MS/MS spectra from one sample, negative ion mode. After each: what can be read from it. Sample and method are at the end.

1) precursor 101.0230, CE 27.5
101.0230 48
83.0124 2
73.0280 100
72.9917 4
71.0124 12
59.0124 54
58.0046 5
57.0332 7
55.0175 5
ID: Losses from the precursor: CO to 73.0280, CH2O to 71.0124, C2H2O to 59.0124. No formula scored well. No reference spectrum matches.

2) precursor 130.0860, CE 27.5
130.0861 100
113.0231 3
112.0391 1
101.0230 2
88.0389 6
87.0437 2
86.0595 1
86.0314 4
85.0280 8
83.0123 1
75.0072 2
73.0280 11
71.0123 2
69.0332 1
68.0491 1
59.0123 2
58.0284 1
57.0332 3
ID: Losses from the precursor: C3H6 to 88.0389, C2H7N to 85.0280, C3H9N to 71.0123. No formula scored well. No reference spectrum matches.

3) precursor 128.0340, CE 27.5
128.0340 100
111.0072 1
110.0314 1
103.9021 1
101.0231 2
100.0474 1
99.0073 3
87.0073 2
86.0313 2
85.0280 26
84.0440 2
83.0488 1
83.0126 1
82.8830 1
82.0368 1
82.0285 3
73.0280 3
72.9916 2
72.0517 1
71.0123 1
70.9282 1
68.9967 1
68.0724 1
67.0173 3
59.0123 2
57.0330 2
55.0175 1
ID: Losses from the precursor: HNCO to 85.0280, CH2O2 to 82.0285. No formula scored well. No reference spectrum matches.

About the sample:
Species named by the depositors: Marchantia polymorpha
Instrument: Q Exactive
Dataset: Reference metabolome of Marchantia polymorpha, several tissues, redundant spectra removed
